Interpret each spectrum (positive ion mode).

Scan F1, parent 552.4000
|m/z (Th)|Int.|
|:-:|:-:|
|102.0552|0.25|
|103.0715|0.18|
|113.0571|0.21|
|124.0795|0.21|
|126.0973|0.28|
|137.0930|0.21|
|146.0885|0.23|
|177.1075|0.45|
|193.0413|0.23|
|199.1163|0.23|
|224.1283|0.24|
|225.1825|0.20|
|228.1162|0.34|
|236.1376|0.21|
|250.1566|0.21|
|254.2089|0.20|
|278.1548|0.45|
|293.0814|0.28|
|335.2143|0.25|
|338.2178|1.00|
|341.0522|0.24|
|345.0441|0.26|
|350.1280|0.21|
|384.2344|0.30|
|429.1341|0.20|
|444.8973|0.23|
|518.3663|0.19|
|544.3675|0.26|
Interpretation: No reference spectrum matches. No confident formula. Fragments with one fitting formula: 102.0552 C4H8NO2+. It comes off at 284 s.

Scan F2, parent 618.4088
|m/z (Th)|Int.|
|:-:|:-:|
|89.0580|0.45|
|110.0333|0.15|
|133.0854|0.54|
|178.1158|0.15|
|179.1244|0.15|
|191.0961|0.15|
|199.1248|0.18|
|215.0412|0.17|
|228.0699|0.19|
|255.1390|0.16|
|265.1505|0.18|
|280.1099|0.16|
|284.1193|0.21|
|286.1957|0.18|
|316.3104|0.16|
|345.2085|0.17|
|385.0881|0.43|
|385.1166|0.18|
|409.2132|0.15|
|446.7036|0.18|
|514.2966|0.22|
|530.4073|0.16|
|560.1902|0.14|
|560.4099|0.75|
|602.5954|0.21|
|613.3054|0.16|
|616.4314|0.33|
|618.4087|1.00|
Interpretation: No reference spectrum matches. No confident formula. Fragments with one fitting formula: 89.0580 C4H9O2+. It comes off at 286 s.

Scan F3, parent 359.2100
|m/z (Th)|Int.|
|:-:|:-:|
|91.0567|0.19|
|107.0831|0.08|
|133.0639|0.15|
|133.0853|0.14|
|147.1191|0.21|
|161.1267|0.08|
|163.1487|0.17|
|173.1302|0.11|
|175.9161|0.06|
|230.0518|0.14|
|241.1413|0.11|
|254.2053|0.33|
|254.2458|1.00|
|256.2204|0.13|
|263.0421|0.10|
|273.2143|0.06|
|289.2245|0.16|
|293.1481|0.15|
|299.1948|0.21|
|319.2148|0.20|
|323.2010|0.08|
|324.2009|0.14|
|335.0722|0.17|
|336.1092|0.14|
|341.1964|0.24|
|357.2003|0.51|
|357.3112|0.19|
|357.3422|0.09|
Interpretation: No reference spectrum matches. No confident formula. Mass differences fit H2O to 341.1964. Fragments with one fitting formula: 163.1487 C12H19+. It comes off at 289 s.

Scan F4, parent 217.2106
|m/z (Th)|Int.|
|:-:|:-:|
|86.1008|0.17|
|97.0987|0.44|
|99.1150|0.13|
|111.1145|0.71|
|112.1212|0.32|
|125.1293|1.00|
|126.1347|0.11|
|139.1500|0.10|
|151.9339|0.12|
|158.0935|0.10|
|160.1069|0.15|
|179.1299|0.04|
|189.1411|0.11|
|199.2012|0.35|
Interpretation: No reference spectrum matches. No confident formula. Mass differences fit H2O to 199.2012. It comes off at 293 s.

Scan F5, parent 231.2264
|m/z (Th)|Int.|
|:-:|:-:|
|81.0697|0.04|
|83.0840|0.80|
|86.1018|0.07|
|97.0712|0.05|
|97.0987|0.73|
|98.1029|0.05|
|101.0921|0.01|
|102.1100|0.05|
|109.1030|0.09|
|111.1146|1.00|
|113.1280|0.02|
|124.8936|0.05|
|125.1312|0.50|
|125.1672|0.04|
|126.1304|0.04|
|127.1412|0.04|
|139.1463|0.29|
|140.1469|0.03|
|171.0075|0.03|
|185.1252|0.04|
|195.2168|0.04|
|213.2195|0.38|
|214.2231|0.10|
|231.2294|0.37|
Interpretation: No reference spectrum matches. No confident formula. It comes off at 315 s.

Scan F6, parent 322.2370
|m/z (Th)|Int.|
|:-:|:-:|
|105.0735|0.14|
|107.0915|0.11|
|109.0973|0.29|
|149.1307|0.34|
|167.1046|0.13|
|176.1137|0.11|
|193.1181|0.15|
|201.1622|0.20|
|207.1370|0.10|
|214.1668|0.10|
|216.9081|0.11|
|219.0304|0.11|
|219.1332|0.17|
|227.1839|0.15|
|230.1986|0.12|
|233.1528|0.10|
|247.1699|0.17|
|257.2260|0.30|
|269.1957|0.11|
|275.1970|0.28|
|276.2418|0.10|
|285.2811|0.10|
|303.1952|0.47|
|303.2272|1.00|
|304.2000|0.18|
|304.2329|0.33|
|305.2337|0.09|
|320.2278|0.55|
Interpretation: Best ion formula, uncertain: C19H32NO3+. Much of the strong signal is not assigned to this ion. It comes off at 335 s.

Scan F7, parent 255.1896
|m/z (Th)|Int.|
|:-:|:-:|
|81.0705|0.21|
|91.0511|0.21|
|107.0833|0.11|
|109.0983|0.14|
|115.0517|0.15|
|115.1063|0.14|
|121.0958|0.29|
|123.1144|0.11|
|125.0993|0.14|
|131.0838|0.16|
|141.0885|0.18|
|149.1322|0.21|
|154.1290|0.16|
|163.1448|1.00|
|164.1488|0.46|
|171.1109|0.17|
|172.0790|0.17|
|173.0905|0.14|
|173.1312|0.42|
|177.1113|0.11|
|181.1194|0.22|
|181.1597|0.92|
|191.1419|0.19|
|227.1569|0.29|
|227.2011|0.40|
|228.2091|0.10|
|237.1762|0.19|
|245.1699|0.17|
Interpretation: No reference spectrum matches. No confident formula. Mass differences fit C2H4 to 227.1569. Fragments with one fitting formula: 81.0705 C6H9+. It comes off at 346 s.

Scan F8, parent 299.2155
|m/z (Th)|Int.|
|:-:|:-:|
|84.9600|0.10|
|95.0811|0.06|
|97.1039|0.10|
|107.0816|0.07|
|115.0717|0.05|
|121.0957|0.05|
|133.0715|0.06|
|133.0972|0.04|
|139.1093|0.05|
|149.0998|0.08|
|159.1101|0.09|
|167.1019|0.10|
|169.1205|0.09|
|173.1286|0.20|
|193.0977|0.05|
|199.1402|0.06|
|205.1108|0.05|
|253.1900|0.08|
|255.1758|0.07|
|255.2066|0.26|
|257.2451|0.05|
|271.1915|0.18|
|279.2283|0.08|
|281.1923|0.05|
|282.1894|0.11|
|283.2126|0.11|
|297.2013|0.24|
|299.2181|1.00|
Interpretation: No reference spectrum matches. No confident formula. Mass differences fit NH3 to 282.1894. Fragments with one fitting formula: 121.0957 C4H13N2O2+. It comes off at 349 s.

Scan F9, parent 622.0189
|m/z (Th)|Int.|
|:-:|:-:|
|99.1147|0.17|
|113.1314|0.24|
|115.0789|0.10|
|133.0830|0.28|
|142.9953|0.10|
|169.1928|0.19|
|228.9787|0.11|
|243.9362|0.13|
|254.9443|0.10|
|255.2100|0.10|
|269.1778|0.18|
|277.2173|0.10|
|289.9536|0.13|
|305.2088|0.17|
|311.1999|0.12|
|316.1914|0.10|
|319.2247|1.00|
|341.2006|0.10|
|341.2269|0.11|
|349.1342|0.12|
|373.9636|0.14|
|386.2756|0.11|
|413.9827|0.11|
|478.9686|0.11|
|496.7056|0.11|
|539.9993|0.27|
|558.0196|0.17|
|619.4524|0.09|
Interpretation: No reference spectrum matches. No confident formula. Fragments with one fitting formula: 113.1314 C8H17+. It comes off at 349 s.

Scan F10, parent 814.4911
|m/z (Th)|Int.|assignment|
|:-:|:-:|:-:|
|117.0951|0.19||
|124.0789|0.17||
|133.0824|0.17||
|151.0958|0.24|C6H15O4+|
|185.0719|0.19||
|199.0731|0.17|C13H11O2+|
|239.1418|0.14|C17H19O+|
|299.1638|0.20||
|319.2845|1.00|C18H39O4+|
|320.2874|0.16||
|336.3065|0.38||
|341.2659|0.18|C20H37O4+|
|385.2875|0.24||
|399.2492|0.96|C25H35O4+|
|400.2579|0.17|C17H38NO9+|
|416.2679|0.21||
|417.2645|0.21||
|421.2071|0.17||
|421.2355|0.14||
|487.2254|0.64||
|490.2558|0.17||
|518.3021|0.14|C22H48NO10S+|
|521.1436|0.13||
|729.4133|0.13||
|810.4980|0.25||
|811.5508|0.23||
|812.5355|0.22||
|814.4866|0.21||
Interpretation: Best ion formula, uncertain: C36H80NO14S2+. This ion alone may not settle the call. It comes off at 369 s.

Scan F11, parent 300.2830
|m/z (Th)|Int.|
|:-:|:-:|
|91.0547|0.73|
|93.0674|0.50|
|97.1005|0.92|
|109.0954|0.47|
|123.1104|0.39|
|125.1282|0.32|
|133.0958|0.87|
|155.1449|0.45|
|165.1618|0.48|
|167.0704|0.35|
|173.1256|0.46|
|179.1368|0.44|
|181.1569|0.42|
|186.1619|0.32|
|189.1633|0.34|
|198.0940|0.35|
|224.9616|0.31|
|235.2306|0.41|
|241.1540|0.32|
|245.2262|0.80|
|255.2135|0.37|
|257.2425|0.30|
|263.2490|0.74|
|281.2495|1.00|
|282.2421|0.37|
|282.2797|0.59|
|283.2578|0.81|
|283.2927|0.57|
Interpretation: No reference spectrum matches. No confident formula. Mass differences fit NH3 to 283.2578. Fragments with one fitting formula: 97.1005 C7H13+. It comes off at 405 s.

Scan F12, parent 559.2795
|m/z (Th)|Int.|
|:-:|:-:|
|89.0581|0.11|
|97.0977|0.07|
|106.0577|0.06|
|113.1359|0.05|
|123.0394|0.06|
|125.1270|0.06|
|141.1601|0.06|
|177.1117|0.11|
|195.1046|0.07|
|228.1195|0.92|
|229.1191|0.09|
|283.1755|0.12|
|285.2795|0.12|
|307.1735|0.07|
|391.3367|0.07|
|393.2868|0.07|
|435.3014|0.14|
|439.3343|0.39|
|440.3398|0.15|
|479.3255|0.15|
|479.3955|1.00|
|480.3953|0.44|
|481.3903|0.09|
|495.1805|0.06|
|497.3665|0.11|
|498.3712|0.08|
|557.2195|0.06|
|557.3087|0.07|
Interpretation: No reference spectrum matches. No confident formula. Mass differences fit SO3 to 479.3255. Fragments with one fitting formula: 89.0581 C4H9O2+. It comes off at 434 s.

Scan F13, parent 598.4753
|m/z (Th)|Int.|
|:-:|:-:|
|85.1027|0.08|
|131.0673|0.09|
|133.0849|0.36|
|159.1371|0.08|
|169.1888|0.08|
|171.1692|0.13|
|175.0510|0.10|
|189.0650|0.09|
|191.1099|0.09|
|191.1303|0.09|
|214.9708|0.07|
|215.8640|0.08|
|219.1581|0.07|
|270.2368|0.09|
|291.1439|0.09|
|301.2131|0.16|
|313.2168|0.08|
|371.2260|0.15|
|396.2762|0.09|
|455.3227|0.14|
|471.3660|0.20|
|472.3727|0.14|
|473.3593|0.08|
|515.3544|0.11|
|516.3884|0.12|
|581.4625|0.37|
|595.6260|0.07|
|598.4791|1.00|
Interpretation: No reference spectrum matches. No confident formula. Fragments with one fitting formula: 85.1027 C6H13+. It comes off at 458 s.

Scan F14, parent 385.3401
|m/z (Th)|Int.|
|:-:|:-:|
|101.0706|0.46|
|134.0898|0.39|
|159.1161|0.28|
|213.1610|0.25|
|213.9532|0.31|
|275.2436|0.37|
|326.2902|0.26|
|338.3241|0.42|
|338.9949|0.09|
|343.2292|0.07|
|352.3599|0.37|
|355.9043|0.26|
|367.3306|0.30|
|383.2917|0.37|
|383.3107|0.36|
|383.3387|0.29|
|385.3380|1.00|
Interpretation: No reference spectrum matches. No confident formula. Mass differences fit H2O to 367.3306. Fragments with one fitting formula: 101.0706 C4H9N2O+. It comes off at 478 s.

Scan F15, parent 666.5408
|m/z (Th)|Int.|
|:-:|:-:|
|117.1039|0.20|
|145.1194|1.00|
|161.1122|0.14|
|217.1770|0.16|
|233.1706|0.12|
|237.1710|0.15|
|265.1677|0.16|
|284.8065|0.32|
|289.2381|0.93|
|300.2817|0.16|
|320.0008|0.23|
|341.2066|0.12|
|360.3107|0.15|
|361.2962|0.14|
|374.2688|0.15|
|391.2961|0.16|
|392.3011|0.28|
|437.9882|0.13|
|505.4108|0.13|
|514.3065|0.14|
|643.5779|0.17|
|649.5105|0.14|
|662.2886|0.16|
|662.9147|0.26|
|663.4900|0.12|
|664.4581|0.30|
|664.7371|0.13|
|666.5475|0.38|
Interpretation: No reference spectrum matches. No confident formula. Mass differences fit NH3 to 649.5105. Fragments with one fitting formula: 117.1039 C5H13N2O+. It comes off at 480 s.

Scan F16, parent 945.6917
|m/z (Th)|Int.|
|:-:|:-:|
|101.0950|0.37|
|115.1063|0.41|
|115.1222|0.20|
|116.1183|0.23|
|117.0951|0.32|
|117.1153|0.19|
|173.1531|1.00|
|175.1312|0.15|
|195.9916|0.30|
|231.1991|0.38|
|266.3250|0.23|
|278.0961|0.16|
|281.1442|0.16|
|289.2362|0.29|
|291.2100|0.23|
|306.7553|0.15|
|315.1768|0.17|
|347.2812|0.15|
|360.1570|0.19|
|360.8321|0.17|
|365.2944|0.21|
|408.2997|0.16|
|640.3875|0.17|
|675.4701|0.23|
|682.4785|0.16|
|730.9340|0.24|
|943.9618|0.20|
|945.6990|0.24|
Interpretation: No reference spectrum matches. No confident formula. Fragments with one fitting formula: 116.1183 C5H14N3+, 115.1222 C6H15N2+. It comes off at 488 s.

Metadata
Organism or sample type: Homo sapiens
MS platform: maXis
Preparation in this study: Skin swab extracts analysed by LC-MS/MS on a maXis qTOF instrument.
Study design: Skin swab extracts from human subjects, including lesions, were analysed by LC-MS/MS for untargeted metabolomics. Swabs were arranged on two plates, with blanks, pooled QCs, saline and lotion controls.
Material: skin swab extract
Data set: skin swabs
Tags: skin swabs, lesions
MassIVE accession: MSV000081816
